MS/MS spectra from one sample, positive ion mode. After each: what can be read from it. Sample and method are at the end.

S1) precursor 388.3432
#1 388.342, Intensität 100 [C22H46NO4+ precursor]
#2 132.102, Intensität 66 [C6H14NO2+]
#3 283.264, Intensität 46 [C18H35O2+]
#4 312.328, Intensität 22 [C20H42NO+]
#5 88.076, Intensität 21 [C4H10NO+]
#6 59.061, Intensität 15
#7 91.930, Intensität 15
#8 70.066, Intensität 13 [C4H8N+]
#9 103.040, Intensität 13 [C4H7O3+]
#10 114.092, Intensität 13 [C6H12NO+]
What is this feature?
Tentatively 2-[bis(2-hydroxyethyl)amino]ethyl hexadecanoate, CCCCCCCCCCCCCCCC(=O)OCCN(CCO)CCO or a related isomer (C22H45NO4, [M+H]+). Retention 4.6 min.
Candidates for C22H45NO4 [M+H]+, with the chance of each: 2-[bis(2-hydroxyethyl)amino]ethyl hexadecanoate, CCCCCCCCCCCCCCCC(=O)OCCN(CCO)CCO 54%; not listed 46%

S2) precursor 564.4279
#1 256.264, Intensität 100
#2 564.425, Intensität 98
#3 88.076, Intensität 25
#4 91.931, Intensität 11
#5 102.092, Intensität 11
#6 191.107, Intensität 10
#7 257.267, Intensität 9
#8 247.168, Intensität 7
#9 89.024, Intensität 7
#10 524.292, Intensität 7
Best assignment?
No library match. Formula candidates: C33H58NO6+ 0.20. By mass alone: 89.024 C3H5O3+, 88.076 C4H10NO+. Retention 4.6 min.

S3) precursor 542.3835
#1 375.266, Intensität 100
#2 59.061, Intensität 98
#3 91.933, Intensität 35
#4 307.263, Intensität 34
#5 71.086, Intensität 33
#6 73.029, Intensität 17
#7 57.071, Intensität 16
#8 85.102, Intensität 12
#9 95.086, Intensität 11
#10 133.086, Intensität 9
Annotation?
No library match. No formula scored well. By mass alone: 95.086 C7H11+, 85.102 C6H13+, 73.029 C3H5O2+, 71.086 C5H11+, 59.061 C2H7N2+, 57.071 C4H9+. Retention 4.7 min.

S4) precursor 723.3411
#1 723.339, Intensität 100 [C35H58NaO10P2+ precursor]
#2 189.031, Intensität 21
#3 88.113, Intensität 16
#4 423.189, Intensität 5
#5 323.137, Intensität 4
#6 59.061, Intensität 4
#7 91.933, Intensität 3
#8 245.093, Intensität 3
#9 83.050, Intensität 3 [C5H7O+]
#10 393.180, Intensität 2
Identity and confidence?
Ion C35H58NaO10P2+, likely [M+Na]+ of C35H58O10P2; structure open. This ion alone may not settle the call. Retention 4.7 min.

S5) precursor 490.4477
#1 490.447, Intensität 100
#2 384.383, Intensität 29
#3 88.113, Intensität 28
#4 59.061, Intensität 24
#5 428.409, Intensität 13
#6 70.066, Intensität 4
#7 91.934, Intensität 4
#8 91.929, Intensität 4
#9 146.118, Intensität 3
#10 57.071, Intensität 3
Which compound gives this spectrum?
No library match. No formula scored well. By mass alone: 88.113 C5H14N+, 70.066 C4H8N+, 59.061 C2H7N2+, 57.071 C4H9+. Retention 4.7 min.

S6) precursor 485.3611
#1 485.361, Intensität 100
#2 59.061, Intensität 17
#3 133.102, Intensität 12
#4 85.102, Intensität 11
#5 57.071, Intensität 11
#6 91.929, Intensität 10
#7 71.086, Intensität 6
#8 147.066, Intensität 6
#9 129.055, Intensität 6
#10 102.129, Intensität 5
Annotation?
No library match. No formula scored well. By mass alone: 133.102 C10H13+, 102.129 C6H16N+, 85.102 C6H13+, 71.086 C5H11+, 59.061 C2H7N2+, 57.071 C4H9+. Retention 4.7 min.

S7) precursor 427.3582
#1 165.091, Intensität 100 [C10H13O2+]
#2 69.071, Intensität 28 [C5H9+]
#3 427.358, Intensität 24 [C29H47O2+ precursor]
#4 85.029, Intensität 17 [C4H5O2+]
#5 71.086, Intensität 13 [C5H11+]
#6 59.061, Intensität 12
#7 205.123, Intensität 12 [C13H17O2+]
#8 111.045, Intensität 11 [C6H7O2+]
#9 91.929, Intensität 11
#10 149.096, Intensität 10 [C10H13O+]
Best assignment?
Ion C29H47O2+, likely [M+H]+ of C29H46O2; structure open. Class: Prenol lipids. A better scan would help confirm this. Retention 4.7 min.
Candidates for C29H46O2 [M+H]+, with the chance of each: CC(C)=CCCC(C)=CCCC(C)CCCC1(C)CCc2c(C)c(O)c(C)c(C)c2O1 44%; not listed 56%

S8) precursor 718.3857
#1 189.031, Intensität 100 [C7H10O4P+]
#2 401.209, Intensität 80 [C20H34O6P+]
#3 701.357, Intensität 64 [C35H59O10P2+]
#4 245.094, Intensität 54 [C11H18O4P+]
#5 241.063, Intensität 40 [C11H14O4P+]
#6 83.050, Intensität 34 [C5H7O+]
#7 702.361, Intensität 14
#8 91.932, Intensität 12
#9 71.050, Intensität 10 [C4H7O+]
#10 402.213, Intensität 9
Identity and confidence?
Ion C35H62NO10P2+, likely [M+NH4]+ of C35H58O10P2; structure open. Retention 4.7 min.
Candidates for C35H58O10P2 [M+NH4]+, with the chance of each: COP(=O)(OCC(CO)(CO)COP(=O)(OC)Oc1ccc(C(C)(C)C)cc1C(C)(C)C)Oc1ccc(C(C)(C)C)cc1C(C)(C)C (in silico) 13%; not listed 87%

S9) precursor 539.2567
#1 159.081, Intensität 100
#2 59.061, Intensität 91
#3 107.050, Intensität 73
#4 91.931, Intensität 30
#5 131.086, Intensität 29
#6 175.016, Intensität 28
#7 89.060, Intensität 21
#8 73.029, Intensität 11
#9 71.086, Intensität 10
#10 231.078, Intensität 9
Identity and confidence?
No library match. Formula candidates: C21H39N4O12+ 0.09. By mass alone: 131.086 C10H11+, 89.060 C4H9O2+, 73.029 C3H5O2+, 71.086 C5H11+, 59.061 C2H7N2+. Retention 4.7 min.

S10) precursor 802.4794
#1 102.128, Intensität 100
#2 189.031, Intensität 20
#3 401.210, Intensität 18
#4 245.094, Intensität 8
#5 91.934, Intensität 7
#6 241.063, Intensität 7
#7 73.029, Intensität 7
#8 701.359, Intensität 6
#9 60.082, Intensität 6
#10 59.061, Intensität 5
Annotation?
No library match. No formula scored well. By mass alone: 102.128 C6H16N+, 73.029 C3H5O2+, 60.082 C3H10N+, 59.061 C2H7N2+. Retention 4.7 min.

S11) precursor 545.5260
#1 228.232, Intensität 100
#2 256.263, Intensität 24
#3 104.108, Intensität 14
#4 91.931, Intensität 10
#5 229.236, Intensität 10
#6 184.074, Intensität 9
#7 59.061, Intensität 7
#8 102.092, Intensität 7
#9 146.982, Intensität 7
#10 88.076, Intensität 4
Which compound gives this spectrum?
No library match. Formula candidates: C32H69N2O4+ 0.15. By mass alone: 104.108 C5H14NO+, 59.061 C2H7N2+. Retention 4.7 min.

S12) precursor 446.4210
#1 446.421, Intensität 100 [C26H56NO4+ precursor]
#2 149.023, Intensität 42
#3 384.384, Intensität 24 [C24H50NO2+]
#4 340.358, Intensität 17 [C22H46NO+]
#5 70.066, Intensität 8 [C4H8N+]
#6 167.034, Intensität 6
#7 85.102, Intensität 5 [C6H13+]
#8 132.102, Intensität 5 [C6H14NO2+]
#9 71.086, Intensität 5 [C5H11+]
#10 146.118, Intensität 5 [C7H16NO2+]
Which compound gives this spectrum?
Ion formula probably C26H56NO4+. Retention 4.8 min.

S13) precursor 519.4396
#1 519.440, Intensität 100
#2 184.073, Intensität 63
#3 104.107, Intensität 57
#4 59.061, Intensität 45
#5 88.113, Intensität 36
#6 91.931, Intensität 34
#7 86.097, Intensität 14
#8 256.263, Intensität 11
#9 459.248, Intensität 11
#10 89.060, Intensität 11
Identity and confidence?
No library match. No formula scored well. By mass alone: 104.107 C5H14NO+, 89.060 C4H9O2+, 88.113 C5H14N+, 86.097 C5H12N+, 59.061 C2H7N2+. Retention 4.8 min.

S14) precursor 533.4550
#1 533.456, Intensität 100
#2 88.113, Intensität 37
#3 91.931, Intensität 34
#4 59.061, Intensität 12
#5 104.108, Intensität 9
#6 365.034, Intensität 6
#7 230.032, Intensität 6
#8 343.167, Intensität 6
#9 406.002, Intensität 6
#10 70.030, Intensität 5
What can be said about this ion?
Ion formula C32H62NaO4+; adduct and structure open. This ion alone may not settle the call. Retention 4.8 min.

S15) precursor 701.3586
#1 189.031, Intensität 100 [C7H10O4P+]
#2 401.209, Intensität 76 [C20H34O6P+]
#3 245.094, Intensität 47 [C11H18O4P+]
#4 701.358, Intensität 45 [C35H59O10P2+ precursor]
#5 241.062, Intensität 41 [C11H14O4P+]
#6 83.050, Intensität 30 [C5H7O+]
#7 402.213, Intensität 8
#8 57.071, Intensität 7 [C4H9+]
#9 101.060, Intensität 6 [C5H9O2+]
#10 71.050, Intensität 6 [C4H7O+]
Best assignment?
Ion formula probably C35H59O10P2+. Retention 4.8 min.
Candidates for C35H58O10P2 [M+H]+, with the chance of each: COP(=O)(OCC(CO)(CO)COP(=O)(OC)Oc1ccc(C(C)(C)C)cc1C(C)(C)C)Oc1ccc(C(C)(C)C)cc1C(C)(C)C (in silico) 14%; not listed 86%

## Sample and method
Species: Homo sapiens
Mass spectrometer: Q-Exactive
Study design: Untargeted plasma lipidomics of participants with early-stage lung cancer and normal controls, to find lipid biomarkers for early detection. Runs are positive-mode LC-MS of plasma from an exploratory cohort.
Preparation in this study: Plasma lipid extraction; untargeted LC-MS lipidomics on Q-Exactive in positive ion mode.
Material: plasma
Clinical group: early-stage lung cancer
Method: positive mode LC-MS, Q-Exactive
Project: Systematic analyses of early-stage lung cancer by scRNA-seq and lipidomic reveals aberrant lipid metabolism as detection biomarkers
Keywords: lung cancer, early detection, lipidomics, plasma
